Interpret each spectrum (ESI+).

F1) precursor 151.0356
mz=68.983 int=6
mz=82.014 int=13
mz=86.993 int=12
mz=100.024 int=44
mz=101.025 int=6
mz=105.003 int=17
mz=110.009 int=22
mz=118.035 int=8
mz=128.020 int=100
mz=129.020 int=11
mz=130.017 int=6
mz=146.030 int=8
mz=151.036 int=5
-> Reads as magnesium adduct ion (MgC5H7N2O2+). RT = 4.1 min

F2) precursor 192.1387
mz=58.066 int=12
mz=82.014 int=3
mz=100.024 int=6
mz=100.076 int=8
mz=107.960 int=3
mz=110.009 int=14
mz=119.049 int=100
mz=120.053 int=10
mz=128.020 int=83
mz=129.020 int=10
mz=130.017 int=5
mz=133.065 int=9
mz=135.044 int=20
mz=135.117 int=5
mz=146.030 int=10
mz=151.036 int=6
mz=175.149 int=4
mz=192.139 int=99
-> [M+H]+ of C12H17NO, probably DEET, CCN(CC)C(=O)c1cccc(C)c1. RT = 4.1 min

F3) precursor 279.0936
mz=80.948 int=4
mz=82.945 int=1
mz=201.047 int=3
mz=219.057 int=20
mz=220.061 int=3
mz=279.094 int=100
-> Best ion formula, uncertain: C18H16OP+. RT = 4.2 min

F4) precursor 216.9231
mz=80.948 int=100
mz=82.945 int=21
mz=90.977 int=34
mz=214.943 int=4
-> Reads as salt cluster ion (C2O2ClF3Na3+). RT = 4.2 min

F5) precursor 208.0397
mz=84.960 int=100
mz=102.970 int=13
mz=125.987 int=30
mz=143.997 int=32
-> Reads as calcium adduct ion (CaC7H10N3O2+). RT = 4.2 min

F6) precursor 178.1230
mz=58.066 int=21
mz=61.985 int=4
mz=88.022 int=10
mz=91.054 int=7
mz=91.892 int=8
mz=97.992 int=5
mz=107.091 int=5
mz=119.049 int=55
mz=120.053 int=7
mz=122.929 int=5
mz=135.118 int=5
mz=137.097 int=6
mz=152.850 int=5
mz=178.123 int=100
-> The ion is C11H16NO+. A better scan would help confirm this. RT = 4.2 min.
Structure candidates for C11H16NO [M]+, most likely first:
  17% (2-formylphenyl)methyl-trimethylazanium, C[N+](C)(C)Cc1ccccc1C=O
  8% [(E)-2-(4-hydroxyphenyl)ethenyl]-trimethylazanium, C[N+](C)(C)C=Cc1ccc(O)cc1
  4% (3-formylphenyl)methyl-trimethylazanium, C[N+](C)(C)Cc1cccc(C=O)c1
  4% trimethyl(phenacyl)azanium, C[N+](C)(C)CC(=O)c1ccccc1
  67% something else
Peak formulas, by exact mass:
  58.066 C3H8N+
  91.054 C7H7+ (C4H9NO lost)
  119.049 C8H7O+ (C3H9N lost)
  135.118 C10H15+ (HNCO lost)
  137.097 C9H13O+ (C2H3N lost)
  178.123 C11H16NO+ precursor

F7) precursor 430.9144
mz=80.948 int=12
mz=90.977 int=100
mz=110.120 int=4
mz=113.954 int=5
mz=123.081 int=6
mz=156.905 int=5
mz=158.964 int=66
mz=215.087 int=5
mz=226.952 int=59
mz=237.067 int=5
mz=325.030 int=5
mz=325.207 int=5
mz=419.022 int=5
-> Reads as salt cluster ion (C6H6O12Na7+). RT = 4.2 min

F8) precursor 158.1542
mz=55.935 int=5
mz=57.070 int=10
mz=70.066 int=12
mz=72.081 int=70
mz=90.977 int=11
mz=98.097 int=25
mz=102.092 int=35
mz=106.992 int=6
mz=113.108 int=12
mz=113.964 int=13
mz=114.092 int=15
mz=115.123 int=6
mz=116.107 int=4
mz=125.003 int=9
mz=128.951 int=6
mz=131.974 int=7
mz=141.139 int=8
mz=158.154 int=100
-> Ion C9H20NO+, likely [M+H]+ of C9H19NO; structure open. RT = 4.2 min.
Structure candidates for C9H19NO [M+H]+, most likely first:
  11% N-(2-methylpropyl)pentanamide, CCCCC(=O)NCC(C)C
  8% 3-methyl-N-(2-methylpropyl)butanamide, CC(C)CNC(=O)CC(C)C
  4% N,N-dibutylformamide, CCCCN(C=O)CCCC
  77% something else
Peak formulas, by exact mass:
  57.070 C4H9+
  70.066 C4H8N+ (C5H12O lost)
  72.081 C4H10N+ (C5H10O lost)
  98.097 C6H12N+ (C3H8O lost)
  102.092 C5H12NO+ (C4H8 lost)
  114.092 C6H12NO+ (C3H8 lost)
  116.107 C6H14NO+ (C3H6 lost)
  158.154 C9H20NO+ precursor

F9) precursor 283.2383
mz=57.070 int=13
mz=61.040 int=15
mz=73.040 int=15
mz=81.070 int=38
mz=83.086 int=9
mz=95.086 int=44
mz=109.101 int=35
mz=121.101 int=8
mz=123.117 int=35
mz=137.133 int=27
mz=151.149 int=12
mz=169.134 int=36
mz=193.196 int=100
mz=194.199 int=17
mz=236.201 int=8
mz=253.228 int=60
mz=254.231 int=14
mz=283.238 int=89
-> Ion C16H31N2O2+, likely [M+H]+ of C16H30N2O2; structure open. RT = 4.3 min.
Peak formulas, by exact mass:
  57.070 C4H9+
  73.040 C2H5N2O+
  81.070 C6H9+
  83.086 C6H11+
  95.086 C7H11+
  109.101 C8H13+
  121.101 C9H13+
  123.117 C9H15+
  137.133 C10H17+
  151.149 C11H19+
  169.134 C9H17N2O+
  193.196 C14H25+ (C2H6N2O2 lost)
  236.201 C15H26NO+ (CH5NO lost)
  253.228 C15H29N2O+ (CH2O lost)
  283.238 C16H31N2O2+ precursor

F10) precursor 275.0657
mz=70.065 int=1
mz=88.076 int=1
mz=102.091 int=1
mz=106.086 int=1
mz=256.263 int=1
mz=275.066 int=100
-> Best ion formula, uncertain: C13H11N2O5+. May be an in-source fragment. RT = 4.3 min

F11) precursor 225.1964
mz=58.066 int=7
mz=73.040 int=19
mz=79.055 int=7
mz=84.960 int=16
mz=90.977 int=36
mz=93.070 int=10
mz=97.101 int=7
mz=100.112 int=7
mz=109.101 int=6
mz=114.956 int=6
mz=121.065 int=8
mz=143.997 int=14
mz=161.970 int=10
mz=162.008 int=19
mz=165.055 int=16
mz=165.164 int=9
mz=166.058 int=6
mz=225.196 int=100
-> The ion is C13H25N2O+. A better scan would help confirm this. RT = 4.3 min

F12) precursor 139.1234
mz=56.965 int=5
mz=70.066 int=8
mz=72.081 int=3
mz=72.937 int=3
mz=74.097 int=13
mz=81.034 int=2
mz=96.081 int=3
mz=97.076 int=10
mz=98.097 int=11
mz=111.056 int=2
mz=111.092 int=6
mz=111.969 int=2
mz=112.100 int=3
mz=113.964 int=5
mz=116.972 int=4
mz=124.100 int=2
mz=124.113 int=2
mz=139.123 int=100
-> Best ion formula, uncertain: C8H15N2+. A better scan would help confirm this. RT = 4.4 min.
Peak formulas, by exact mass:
  70.066 C4H8N+ (C4H7N lost)
  72.081 C4H10N+ (C4H5N lost)
  74.097 C4H12N+ (C4H3N lost)
  96.081 C6H10N+ (C2H5N lost)
  97.076 C5H9N2+ (C3H6 lost)
  98.097 C6H12N+ (C2H3N lost)
  111.092 C6H11N2+ (C2H4 lost)
  139.123 C8H15N2+ precursor

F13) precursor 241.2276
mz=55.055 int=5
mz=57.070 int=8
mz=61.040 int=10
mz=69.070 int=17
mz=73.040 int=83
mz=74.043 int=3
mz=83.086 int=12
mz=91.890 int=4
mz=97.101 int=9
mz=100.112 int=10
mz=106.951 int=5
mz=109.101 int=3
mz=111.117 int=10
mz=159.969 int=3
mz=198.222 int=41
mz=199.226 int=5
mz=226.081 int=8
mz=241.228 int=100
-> Ion C14H29N2O+, likely [M+H]+ of C14H28N2O; structure open. RT = 4.4 min.
Structure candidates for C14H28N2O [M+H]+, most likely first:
  8% 5,5-dipentyl-1,3-diazinan-2-one, CCCCCC1(CCCCC)CNC(=O)NC1
  8% 4-undecylimidazolidin-2-one, CCCCCCCCCCCC1CNC(=O)N1
  84% something else
Peak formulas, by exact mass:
  55.055 C4H7+
  57.070 C4H9+
  69.070 C5H9+
  73.040 C2H5N2O+
  83.086 C6H11+
  97.101 C7H13+
  100.112 C6H14N+
  111.117 C8H15+
  198.222 C13H28N+ (HNCO lost)
  241.228 C14H29N2O+ precursor

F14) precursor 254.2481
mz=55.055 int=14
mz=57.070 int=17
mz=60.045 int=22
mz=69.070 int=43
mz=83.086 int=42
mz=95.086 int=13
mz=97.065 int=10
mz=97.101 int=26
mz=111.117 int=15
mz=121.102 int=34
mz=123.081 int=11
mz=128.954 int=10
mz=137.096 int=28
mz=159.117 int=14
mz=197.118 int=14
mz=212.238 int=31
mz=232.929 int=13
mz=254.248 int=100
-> Ion C16H32NO+, likely [M+H]+ of C16H31NO; structure open. RT = 4.4 min.
Structure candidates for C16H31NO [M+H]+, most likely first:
  22% N-[(E)-tetradec-2-enyl]acetamide, CCCCCCCCCCCC=CCNC(C)=O
  78% something else
Peak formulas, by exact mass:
  55.055 C4H7+
  57.070 C4H9+
  60.045 C2H6NO+
  69.070 C5H9+
  83.086 C6H11+
  95.086 C7H11+
  97.065 C6H9O+
  97.101 C7H13+
  111.117 C8H15+
  121.102 C9H13+
  123.081 C8H11O+
  137.096 C9H13O+
  212.238 C14H30N+ (C2H2O lost)
  254.248 C16H32NO+ precursor

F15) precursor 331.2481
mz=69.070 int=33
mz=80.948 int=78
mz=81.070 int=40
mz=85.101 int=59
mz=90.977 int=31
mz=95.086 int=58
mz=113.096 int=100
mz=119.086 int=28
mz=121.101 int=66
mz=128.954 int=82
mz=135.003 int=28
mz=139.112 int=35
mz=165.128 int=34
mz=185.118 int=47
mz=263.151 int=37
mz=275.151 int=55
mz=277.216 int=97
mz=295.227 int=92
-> Best ion formula, uncertain: C18H35O5+. RT = 4.5 min.
Peak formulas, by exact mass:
  69.070 C5H9+
  81.070 C6H9+
  85.101 C6H13+
  95.086 C7H11+
  113.096 C7H13O+
  119.086 C9H11+
  121.101 C9H13+
  139.112 C9H15O+
  165.128 C11H17O+
  185.118 C10H17O3+
  277.216 C18H29O2+ (3 H2O lost)
  295.227 C18H31O3+ (2 H2O lost)

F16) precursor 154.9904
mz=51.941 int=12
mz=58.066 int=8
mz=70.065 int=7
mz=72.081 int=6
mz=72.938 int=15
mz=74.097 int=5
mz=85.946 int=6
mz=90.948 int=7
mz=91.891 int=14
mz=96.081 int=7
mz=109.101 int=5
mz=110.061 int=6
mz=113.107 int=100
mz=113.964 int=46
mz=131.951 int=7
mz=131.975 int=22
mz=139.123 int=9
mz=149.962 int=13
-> Likely inorganic or metal-containing ion. RT = 4.5 min

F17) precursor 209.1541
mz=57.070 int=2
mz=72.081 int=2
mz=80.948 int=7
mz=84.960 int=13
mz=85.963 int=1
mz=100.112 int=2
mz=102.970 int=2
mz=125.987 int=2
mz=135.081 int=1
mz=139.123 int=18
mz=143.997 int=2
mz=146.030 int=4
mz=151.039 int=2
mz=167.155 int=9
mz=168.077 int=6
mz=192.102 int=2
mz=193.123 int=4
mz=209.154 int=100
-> Best ion formula, uncertain: C13H21O2+. This ion alone may not settle the call. RT = 4.5 min

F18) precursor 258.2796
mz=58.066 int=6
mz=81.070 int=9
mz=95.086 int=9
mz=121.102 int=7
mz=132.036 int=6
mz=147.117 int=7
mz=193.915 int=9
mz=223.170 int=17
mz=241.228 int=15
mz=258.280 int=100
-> Best ion formula, uncertain: C16H36NO+. A better scan would help confirm this. RT = 4.5 min

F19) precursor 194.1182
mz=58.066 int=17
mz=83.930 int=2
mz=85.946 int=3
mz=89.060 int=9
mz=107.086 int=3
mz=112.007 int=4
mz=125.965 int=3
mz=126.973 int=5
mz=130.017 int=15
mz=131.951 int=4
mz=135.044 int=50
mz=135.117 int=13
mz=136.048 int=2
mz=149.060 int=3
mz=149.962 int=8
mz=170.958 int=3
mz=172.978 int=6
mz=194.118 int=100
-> Best ion formula, uncertain: C11H16NO2+. RT = 4.5 min.
Structure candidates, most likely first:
  34% (3-carboxyphenyl)methyl-trimethylazanium, C[N+](C)(C)Cc1cccc(C(=O)O)c1 as [M]+
  12% (4-carboxyphenyl)methyl-trimethylazanium, C[N+](C)(C)Cc1ccc(C(=O)O)cc1 as [M]+
  5% 1,3-Benzodioxolylbutanamine, CCC(N)Cc1ccc2c(c1)OCO2 as [M+H]+
  49% something else
Peak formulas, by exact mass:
  58.066 C3H8N+
  107.086 C8H11+ (C3H5NO2 lost)
  135.044 C8H7O2+ (C3H9N lost)
  135.117 C10H15+ (CHNO2 lost)
  149.060 C9H9O2+ (C2H7N lost)
  194.118 C11H16NO2+ precursor

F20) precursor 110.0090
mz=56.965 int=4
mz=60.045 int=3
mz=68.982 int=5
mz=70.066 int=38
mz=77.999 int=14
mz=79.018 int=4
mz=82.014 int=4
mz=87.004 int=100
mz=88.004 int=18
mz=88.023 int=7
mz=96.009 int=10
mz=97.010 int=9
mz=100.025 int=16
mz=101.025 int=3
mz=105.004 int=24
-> Reads as magnesium adduct ion (MgC3H4NO2+). RT = 4.6 min

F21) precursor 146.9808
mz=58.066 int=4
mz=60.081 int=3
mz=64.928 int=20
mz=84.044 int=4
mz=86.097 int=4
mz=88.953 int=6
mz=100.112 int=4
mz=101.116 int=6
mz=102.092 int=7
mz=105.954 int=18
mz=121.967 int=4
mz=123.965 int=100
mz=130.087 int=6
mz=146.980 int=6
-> Likely inorganic or metal-containing ion. RT = 4.6 min

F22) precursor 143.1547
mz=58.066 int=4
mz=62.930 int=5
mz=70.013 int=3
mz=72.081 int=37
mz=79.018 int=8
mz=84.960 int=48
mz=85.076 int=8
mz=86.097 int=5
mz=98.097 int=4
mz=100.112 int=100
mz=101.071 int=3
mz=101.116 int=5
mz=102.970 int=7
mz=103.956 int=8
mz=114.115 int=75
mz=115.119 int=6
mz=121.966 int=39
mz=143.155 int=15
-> Ion C8H19N2+, likely [M+H]+ of C8H18N2; structure open. RT = 4.6 min.
Peak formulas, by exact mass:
  72.081 C4H10N+ (C4H9N lost)
  85.076 C4H9N2+ (C4H10 lost)
  86.097 C5H12N+ (C3H7N lost)
  98.097 C6H12N+ (C2H7N lost)
  100.112 C6H14N+ (C2H5N lost)
  143.155 C8H19N2+ precursor

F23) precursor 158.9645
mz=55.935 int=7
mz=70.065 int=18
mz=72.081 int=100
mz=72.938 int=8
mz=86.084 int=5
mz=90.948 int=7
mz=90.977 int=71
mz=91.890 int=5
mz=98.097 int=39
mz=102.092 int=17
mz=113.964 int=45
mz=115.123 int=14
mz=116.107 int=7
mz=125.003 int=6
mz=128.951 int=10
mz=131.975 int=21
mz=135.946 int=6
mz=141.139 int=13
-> Likely inorganic or metal-containing ion. A better scan would help confirm this. RT = 4.6 min

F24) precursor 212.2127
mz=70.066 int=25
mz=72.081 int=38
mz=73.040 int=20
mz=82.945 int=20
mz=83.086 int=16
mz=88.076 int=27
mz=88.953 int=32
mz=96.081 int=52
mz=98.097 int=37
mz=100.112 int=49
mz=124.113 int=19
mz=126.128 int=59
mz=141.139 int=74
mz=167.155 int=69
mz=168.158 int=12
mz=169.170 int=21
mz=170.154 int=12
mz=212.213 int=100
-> Ion C12H26N3+, likely [M+H]+ of C12H25N3; structure open. RT = 4.6 min.
Peak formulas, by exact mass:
  70.066 C4H8N+
  72.081 C4H10N+
  83.086 C6H11+
  96.081 C6H10N+
  98.097 C6H12N+
  100.112 C6H14N+
  124.113 C8H14N+ (C4H12N2 lost)
  126.128 C8H16N+ (C4H10N2 lost)
  141.139 C8H17N2+ (C4H9N lost)
  167.155 C10H19N2+ (C2H7N lost)
  169.170 C10H21N2+ (C2H5N lost)
  212.213 C12H26N3+ precursor

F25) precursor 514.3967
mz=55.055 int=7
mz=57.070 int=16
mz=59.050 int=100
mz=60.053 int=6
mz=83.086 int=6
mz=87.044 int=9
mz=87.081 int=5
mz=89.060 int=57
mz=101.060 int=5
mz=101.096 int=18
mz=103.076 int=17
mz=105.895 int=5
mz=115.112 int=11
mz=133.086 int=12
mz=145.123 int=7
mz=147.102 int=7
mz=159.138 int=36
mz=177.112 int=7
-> Best ion formula, uncertain: C25H56NO9+. RT = 4.7 min.
Peak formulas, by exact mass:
  55.055 C4H7+
  57.070 C4H9+
  59.050 C3H7O+
  83.086 C6H11+
  87.044 C4H7O2+
  87.081 C5H11O+
  89.060 C4H9O2+
  101.060 C5H9O2+
  101.096 C6H13O+
  103.076 C5H11O2+
  115.112 C7H15O+
  133.086 C6H13O3+
  145.123 C8H17O2+
  147.102 C7H15O3+
  159.138 C9H19O2+
  177.112 C8H17O4+

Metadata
Organism or sample type: Homo sapiens
Mass spectrometer: Q Exactive
Material: serum
Study: U19 T1000 Serum Untargeted Metabolomics
Accession: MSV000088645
